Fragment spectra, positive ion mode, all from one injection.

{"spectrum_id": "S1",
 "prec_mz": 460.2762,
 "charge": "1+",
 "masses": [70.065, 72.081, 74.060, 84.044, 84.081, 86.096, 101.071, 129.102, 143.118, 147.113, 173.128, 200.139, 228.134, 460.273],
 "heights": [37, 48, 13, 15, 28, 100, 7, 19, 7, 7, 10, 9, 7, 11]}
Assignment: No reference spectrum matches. Ranked ion formulas (unconfirmed): C20H38N5O7+ 0.38. Low-mass fragments fit 173.128 C8H17N2O2+, 147.113 C6H15N2O2+, 143.118 C7H15N2O+, 129.102 C6H13N2O+, 101.071 C4H9N2O+, 86.096 C5H12N+, 84.081 C5H10N+, 84.044 C4H6NO+, 74.060 C3H8NO+, 72.081 C4H10N+, 70.065 C4H8N+. Possible markers: 86.096 (leucine or isoleucine immonium), 84.081 (lysine or pipecolate immonium), 84.044 (glutamate or glutamine fragment). Elutes at 2.3 min.

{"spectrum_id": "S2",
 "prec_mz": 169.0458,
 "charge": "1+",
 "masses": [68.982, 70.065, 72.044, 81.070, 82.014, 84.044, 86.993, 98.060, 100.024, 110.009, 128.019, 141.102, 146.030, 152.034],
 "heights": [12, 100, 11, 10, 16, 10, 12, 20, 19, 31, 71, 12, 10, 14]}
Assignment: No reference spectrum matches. Formula: undetermined. Elutes at 1.6 min.

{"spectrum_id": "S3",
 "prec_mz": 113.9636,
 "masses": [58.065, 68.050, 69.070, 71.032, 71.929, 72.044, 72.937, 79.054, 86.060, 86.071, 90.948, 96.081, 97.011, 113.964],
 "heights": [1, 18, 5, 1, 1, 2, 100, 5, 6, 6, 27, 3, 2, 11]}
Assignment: Probably not a sample metabolite as such: iron adduct ion, FeC2H4NO+. Elutes at 0.2 min.

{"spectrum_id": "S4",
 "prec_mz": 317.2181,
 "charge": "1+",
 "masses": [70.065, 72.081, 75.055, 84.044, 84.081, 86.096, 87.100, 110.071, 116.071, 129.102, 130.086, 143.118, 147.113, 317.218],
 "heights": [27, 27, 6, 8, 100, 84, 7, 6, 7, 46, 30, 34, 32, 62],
 "assignment": ["C4H8N+", "C4H10N+", "C2H7N2O+", "C4H6NO+", "C5H10N+", "C5H12N+", "", "C5H8N3+", "C5H10NO2+", "C6H13N2O+", "C6H12NO2+", "C7H15N2O+", "C6H15N2O2+", "precursor"]}
Assignment: [M+H]+ of C14H28N4O4; a weak lead is isoleucylglycyllysine, CCC(C)C(N)C(=O)NCC(=O)NC(CCCCN)C(=O)O or something close to it. Class: Polypeptides. Elutes at 2.3 min.
Candidates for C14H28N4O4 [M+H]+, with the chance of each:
leucylglycyllysine, CC(C)CC(N)C(=O)NCC(=O)NC(CCCCN)C(=O)O 0.09
isoleucylglycyllysine, CCC(C)C(N)C(=O)NCC(=O)NC(CCCCN)C(=O)O 0.07
glycylisoleucyllysine, CCC(C)C(NC(=O)CN)C(=O)NC(CCCCN)C(=O)O 0.04
something else 0.80

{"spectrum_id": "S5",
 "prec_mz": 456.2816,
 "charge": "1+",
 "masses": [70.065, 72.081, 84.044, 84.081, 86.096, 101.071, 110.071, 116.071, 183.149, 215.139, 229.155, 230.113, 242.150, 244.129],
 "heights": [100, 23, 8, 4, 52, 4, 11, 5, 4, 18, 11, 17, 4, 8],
 "assignment": ["C4H8N+", "C4H10N+", "C4H6NO+", "C5H10N+", "C5H12N+", "", "C5H8N3+", "C5H10NO2+", "C10H19N2O+", "C10H19N2O3+", "C11H21N2O3+", "C9H16N3O4+", "", "C10H18N3O4+"]}
Assignment: Best ion formula, uncertain: C21H38N5O6+. Elutes at 2.2 min.

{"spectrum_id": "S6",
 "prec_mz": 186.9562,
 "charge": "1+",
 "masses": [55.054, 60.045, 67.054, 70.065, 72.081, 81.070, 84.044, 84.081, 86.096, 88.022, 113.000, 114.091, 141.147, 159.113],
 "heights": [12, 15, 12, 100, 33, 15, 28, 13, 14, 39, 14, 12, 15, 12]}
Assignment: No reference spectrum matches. Formula: undetermined. Elutes at 0.2 min.

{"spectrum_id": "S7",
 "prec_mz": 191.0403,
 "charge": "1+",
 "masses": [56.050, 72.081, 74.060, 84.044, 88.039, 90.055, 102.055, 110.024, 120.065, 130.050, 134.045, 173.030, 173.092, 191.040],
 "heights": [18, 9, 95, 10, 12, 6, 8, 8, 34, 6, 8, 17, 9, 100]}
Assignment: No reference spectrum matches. Formula: undetermined. Mass differences fit H2O to 173.030. Low-mass fragments fit 120.065 C4H10NO3+. Elutes at 0.5 min.

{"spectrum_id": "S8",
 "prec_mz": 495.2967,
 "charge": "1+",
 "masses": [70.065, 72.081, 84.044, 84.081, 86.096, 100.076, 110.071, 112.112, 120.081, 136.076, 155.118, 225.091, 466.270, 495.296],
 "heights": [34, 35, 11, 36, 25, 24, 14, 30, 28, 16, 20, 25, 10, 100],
 "assignment": ["C4H8N+", "C4H10N+", "C4H6NO+", "C5H10N+", "C5H12N+", "C5H10NO+", "C5H8N3+", "C7H14N+", "C8H10N+", "C8H10NO+", "C8H15N2O+", "C15H13O2+", "C27H36N3O4+", "precursor"]}
Assignment: C28H39N4O4+; most likely C28H38N4O4 as [M+H]+. No structure assigned. Elutes at 2.2 min.
Candidates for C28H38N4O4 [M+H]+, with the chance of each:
O=C1CC2NCCCNCCCCN(CCCN1)C(=O)CCc1ccc(O)c(c1)Oc1ccc2cc1 (in silico) 0.17
something else 0.83

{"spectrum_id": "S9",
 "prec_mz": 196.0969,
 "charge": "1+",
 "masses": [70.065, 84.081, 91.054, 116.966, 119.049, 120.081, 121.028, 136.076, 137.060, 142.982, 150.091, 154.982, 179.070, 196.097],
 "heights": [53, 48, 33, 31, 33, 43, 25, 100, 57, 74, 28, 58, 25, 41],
 "assignment": ["C4H8N+", "C5H10N+", "C7H7+ benzyl/tropylium", "", "C8H7O+", "C8H10N+ phenylalanine immonium", "C7H5O2+", "C8H10NO+ tyrosine immonium", "C8H9O2+", "", "C9H12NO+", "", "C10H11O3+", "precursor"]}
Assignment: Likely Tyrosine methyl ester, COC(=O)C(N)Cc1ccc(O)cc1 (C10H13NO3, [M+H]+). Elutes at 1.6 min.
Candidates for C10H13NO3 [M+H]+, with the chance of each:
Tyrosine methyl ester, COC(=O)C(N)Cc1ccc(O)cc1 0.71
N-Acetyldopamine, CC(=O)NCCc1ccc(O)c(O)c1 0.04
something else 0.25

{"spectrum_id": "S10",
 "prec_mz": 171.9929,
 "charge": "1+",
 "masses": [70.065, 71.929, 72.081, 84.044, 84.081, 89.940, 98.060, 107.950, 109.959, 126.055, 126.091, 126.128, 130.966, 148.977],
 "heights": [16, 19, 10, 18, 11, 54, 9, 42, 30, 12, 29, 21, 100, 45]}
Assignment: Probably not a sample metabolite as such: iron adduct ion, FeC4H8N2O2+. Elutes at 2.0 min.

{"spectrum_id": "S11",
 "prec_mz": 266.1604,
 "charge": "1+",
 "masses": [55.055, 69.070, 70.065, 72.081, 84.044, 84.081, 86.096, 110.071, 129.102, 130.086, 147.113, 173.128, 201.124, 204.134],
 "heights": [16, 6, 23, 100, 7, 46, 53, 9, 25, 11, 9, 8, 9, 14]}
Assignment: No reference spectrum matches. Ranked ion formulas (unconfirmed): C12H20N5O2+ 0.10. Mass differences fit C6H12O6 to 86.096. Low-mass fragments fit 173.128 C8H17N2O2+, 147.113 C6H15N2O2+, 130.086 C6H12NO2+, 129.102 C6H13N2O+, 110.071 C5H8N3+, 86.096 C5H12N+, 84.081 C5H10N+, 72.081 C4H10N+, 70.065 C4H8N+, 69.070 C5H9+, 55.055 C4H7+. Possible markers: 86.096 (leucine or isoleucine immonium), 84.081 (lysine or pipecolate immonium), 70.065 (proline immonium). Elutes at 2.1 min.

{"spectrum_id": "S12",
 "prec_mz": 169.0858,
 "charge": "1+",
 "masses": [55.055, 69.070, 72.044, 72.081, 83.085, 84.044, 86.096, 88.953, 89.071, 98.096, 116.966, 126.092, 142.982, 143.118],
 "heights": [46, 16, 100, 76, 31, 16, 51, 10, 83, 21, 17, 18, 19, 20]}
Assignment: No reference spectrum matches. Formula: undetermined. Mass differences fit C3H2O3 to 83.085. Low-mass fragments fit 89.071 C3H9N2O+, 83.085 C6H11+, 69.070 C5H9+, 55.055 C4H7+. Elutes at 1.8 min.

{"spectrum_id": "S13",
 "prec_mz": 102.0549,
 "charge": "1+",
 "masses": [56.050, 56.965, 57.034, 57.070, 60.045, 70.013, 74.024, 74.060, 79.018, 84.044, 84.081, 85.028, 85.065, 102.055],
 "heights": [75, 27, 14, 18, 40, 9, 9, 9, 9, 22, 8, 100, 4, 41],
 "assignment": ["C3H6N+", "", "C3H5O+", "", "C2H6NO+", "", "C2H4NO2+", "C3H8NO+", "", "C4H6NO+", "", "C4H5O2+", "", "precursor"]}
Assignment: C4H8NO2+; most likely C4H7NO2 as [M+H]+. No structure assigned. Elutes at 1.6 min.

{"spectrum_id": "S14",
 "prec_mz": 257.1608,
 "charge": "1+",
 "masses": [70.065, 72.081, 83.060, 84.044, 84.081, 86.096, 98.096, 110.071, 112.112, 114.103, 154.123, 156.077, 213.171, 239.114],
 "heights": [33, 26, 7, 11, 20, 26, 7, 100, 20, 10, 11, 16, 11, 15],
 "assignment": ["C4H8N+", "C4H10N+", "C4H7N2+", "C4H6NO+", "C5H10N+", "C5H12N+", "C6H12N+", "C5H8N3+", "C7H14N+", "C5H12N3+", "C9H16NO+", "C6H10N3O2+", "C10H21N4O+", ""]}
Assignment: Best ion formula, uncertain: C11H21N4O3+. The call may need more than this one scan. Elutes at 1.5 min.

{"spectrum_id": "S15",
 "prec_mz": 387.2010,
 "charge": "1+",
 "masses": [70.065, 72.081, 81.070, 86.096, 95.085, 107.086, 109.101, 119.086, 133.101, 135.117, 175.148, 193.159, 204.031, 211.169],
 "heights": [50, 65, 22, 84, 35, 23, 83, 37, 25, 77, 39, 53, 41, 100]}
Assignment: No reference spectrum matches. Formula: undetermined. Mass differences fit C6H8O6 to 211.169. Low-mass fragments fit 135.117 C10H15+, 133.101 C10H13+, 119.086 C9H11+, 109.101 C8H13+, 107.086 C8H11+, 95.085 C7H11+, 86.096 C5H12N+, 81.070 C6H9+, 72.081 C4H10N+, 70.065 C4H8N+. Possible markers: 86.096 (leucine or isoleucine immonium), 70.065 (proline immonium). Elutes at 2.4 min.

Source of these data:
Sample origin: Mus musculus
Instrument: Q Exactive
Sample: method: C8 reverse phase, positive mode, Q Exactive ddMS2; treatment: Trypanosoma cruzi infection; material: small intestine contents; time: 12 days post infection
Data set: Mice GIMap Small-Intestine Positive
